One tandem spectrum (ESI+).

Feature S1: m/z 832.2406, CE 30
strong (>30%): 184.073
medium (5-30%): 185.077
Reads as siloxane background ion. A better scan would help confirm this. Confidence 0.93. The spectrum may be mixed. RT 1061 s.

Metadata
Sample origin: Caenorhabditis elegans
Instrument: Thermo Orbitrap ID-X Tribrid
Method: positive mode lipidomics, C18
Material: whole worms (day 1 adults)
Medium: NGM plates with OP50, 51 mM NaCl
Time: day 1 adult
Genotype: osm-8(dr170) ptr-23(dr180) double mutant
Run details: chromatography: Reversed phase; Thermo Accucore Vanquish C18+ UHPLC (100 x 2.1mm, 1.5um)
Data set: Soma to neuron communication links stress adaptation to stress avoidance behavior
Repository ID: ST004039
